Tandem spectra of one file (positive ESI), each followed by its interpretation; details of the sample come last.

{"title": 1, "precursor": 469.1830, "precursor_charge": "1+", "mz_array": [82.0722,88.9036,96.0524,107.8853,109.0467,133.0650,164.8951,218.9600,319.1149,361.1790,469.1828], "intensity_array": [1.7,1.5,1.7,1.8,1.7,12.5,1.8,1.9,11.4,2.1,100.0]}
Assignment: Best ion formula, uncertain: C24H30NaO8+. Estimated probability 0.70. RT 4.1 min.
Peak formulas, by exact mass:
133.0650: C9H9O+
319.1149: C15H20NaO6+
361.1790: C22H26NaO3+
469.1828: precursor

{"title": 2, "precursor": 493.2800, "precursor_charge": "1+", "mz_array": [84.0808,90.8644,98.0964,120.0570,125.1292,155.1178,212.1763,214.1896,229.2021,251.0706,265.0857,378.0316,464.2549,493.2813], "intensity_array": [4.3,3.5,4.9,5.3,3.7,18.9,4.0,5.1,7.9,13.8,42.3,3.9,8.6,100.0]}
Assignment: [M+H]+ of C28H36N4O4; a weak lead is O=C1C2c3cc(ccc3OC2c2ccc(O)cc2)C2CC(O)=NCCCN1CCCCNCCCN2 or something close to it. Estimated probability 0.51. RT 4.0 min.
Candidates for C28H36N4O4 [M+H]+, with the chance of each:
O=C1C2c3cc(ccc3OC2c2ccc(O)cc2)C2CC(O)=NCCCN1CCCCNCCCN2 (0.35)
O=C1CC2NCCCNCCCCN(CCCN1)C(=O)C=Cc1ccc(O)c(c1)Oc1ccc2cc1 (0.12)
O=C1CC2NCCCNCCCCN(CCCN1)C(=O)C1c3c(cccc32)OC1c1ccc(O)cc1 (0.11)
O=C1CC2NCCCCNCCCN(CCCN1)C(=O)C1c3cc2ccc3OC1c1ccc(O)cc1 (0.06)
none of these (0.36)
Peak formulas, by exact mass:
84.0808: C5H10N+
98.0964: C6H12N+
120.0570: C8H8O+•
155.1178: C8H15N2O+
212.1763: C11H22N3O+
229.2021: C11H25N4O+
251.0706: C16H11O3+
265.0857: C17H13O3+
464.2549: C27H34N3O4+ (loss of CH3N)
493.2813: precursor

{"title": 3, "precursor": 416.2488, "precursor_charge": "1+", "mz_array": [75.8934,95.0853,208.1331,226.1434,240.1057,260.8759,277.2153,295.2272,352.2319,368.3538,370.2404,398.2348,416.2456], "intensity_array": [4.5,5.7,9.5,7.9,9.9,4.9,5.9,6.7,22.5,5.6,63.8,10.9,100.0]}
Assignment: Best ion formula, uncertain: C21H38NO5S+. Estimated probability 0.51. RT 4.1 min.
Peak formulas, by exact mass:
95.0853: C7H11+
208.1331: C12H18NO2+
226.1434: C12H20NO3+
240.1057: C12H18NO2S+
277.2153: C18H29O2+
295.2272: C18H31O3+
352.2319: C20H34NO2S+ (loss of CH2O2 + H2O)
370.2404: C20H36NO3S+ (loss of CH2O2)
398.2348: C21H36NO4S+ (loss of H2O)
416.2456: precursor

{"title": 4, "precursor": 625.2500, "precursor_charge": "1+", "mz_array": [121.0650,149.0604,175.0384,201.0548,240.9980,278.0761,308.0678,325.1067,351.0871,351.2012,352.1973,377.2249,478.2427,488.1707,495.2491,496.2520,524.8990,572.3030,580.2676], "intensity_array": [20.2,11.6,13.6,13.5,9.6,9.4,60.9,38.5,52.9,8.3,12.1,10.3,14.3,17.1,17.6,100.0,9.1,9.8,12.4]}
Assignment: [M+H]+ of C36H36N2O8; a weak lead is Grossamide or its isomer, COc1cc(C2Oc3c(OC)cc(C=CC(=O)NCCc4ccc(O)cc4)cc3C2C(=O)NCCc2ccc(O)cc2)ccc1O or something close to it. This scan alone may not settle the call. Estimated probability 0.52. RT 4.1 min.
Candidates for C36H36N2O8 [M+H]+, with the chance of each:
Grossamide or its isomer, COc1cc(C2Oc3c(OC)cc(C=CC(=O)NCCc4ccc(O)cc4)cc3C2C(=O)NCCc2ccc(O)cc2)ccc1O (0.29)
none of these (0.71)
Peak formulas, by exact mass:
121.0650: C8H9O+
149.0604: C9H9O2+
175.0384: C10H7O3+
201.0548: C12H9O3+
240.9980: C9H5O8+
308.0678: C18H12O5+•
325.1067: C19H17O5+
351.0871: C20H15O6+
478.2427: C35H30N2+•
488.1707: C28H26NO7+
496.2520: C35H32N2O+•

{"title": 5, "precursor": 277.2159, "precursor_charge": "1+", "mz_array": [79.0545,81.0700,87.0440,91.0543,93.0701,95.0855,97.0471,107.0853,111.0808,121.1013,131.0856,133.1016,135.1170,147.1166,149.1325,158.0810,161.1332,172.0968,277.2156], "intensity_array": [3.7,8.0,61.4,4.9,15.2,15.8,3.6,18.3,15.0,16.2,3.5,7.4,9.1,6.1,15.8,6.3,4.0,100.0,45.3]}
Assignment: The ion is C18H29O2+. This scan alone may not settle the call. Estimated probability 0.98. RT 4.0 min.
Peak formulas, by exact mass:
81.0700: C6H9+
87.0440: C4H7O2+
91.0543: C7H7+
93.0701: C7H9+
95.0855: C7H11+
107.0853: C8H11+
111.0808: C7H11O+
121.1013: C9H13+
133.1016: C10H13+
135.1170: C10H15+
147.1166: C11H15+
149.1325: C11H17+
277.2156: precursor

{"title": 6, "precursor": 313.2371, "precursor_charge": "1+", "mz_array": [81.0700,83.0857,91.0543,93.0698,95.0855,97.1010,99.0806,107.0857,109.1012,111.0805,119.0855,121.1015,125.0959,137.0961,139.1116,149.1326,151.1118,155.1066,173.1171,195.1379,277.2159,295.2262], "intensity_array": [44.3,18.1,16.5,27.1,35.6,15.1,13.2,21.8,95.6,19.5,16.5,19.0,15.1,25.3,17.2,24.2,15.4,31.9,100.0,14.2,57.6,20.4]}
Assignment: Tentatively the lipid FA 18:2;O2 (C18H32O4, [M+H]+). Estimated probability 0.60. RT 4.1 min.
Peak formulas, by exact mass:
81.0700: C6H9+
83.0857: C6H11+
91.0543: C7H7+
93.0698: C7H9+
95.0855: C7H11+
97.1010: C7H13+
99.0806: C6H11O+
107.0857: C8H11+
109.1012: C8H13+
111.0805: C7H11O+
119.0855: C9H11+
121.1015: C9H13+
125.0959: C8H13O+
137.0961: C9H13O+
139.1116: C9H15O+
149.1326: C11H17+
151.1118: C10H15O+
155.1066: C9H15O2+
173.1171: C9H17O3+
195.1379: C12H19O2+
277.2159: C18H29O2+ (loss of 2 H2O)
295.2262: C18H31O3+ (loss of H2O)

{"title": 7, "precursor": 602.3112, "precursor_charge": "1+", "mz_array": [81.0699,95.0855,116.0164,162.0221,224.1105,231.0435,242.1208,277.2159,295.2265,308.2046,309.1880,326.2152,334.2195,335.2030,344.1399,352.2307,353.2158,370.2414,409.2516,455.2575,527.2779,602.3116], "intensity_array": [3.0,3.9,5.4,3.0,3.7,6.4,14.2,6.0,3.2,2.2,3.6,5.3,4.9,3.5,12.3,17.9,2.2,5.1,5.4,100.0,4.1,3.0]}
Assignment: Best ion formula, uncertain: C28H48N3O9S+. This scan alone may not settle the call. Estimated probability 0.76. RT 4.1 min.
Peak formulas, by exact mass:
116.0164: C4H6NOS+
242.1208: C12H20NO2S+
277.2159: C18H29O2+
334.2195: C20H32NOS+
344.1399: C15H24N2O5S+•
409.2516: C22H37N2O3S+
455.2575: C23H39N2O5S+
527.2779: C26H43N2O7S+ (loss of C2H5NO2)
602.3116: precursor

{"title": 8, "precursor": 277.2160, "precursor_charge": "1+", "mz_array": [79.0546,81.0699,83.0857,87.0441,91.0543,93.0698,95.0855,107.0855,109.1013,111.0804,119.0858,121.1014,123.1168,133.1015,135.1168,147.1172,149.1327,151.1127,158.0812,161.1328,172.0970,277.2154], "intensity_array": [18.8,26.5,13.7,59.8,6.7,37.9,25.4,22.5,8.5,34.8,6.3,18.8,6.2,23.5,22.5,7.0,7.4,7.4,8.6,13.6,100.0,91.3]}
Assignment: The ion is C18H29O2+. May be an in-source fragment. Estimated probability 1.00. RT 4.1 min.
Peak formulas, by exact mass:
79.0546: C6H7+
81.0699: C6H9+
83.0857: C6H11+
87.0441: C4H7O2+
91.0543: C7H7+
93.0698: C7H9+
95.0855: C7H11+
107.0855: C8H11+
109.1013: C8H13+
111.0804: C7H11O+
119.0858: C9H11+
121.1014: C9H13+
123.1168: C9H15+
133.1015: C10H13+
135.1168: C10H15+
147.1172: C11H15+
149.1327: C11H17+
151.1127: C10H15O+
161.1328: C12H17+
277.2154: precursor

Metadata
Organism or sample type: Zea mays, Bacillus subtilis
Mass spectrometer: Q-Exactive
Preparation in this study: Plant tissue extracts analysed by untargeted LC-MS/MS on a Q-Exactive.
Material: seed
Time: time point T1
Project: Corn Time Laps II
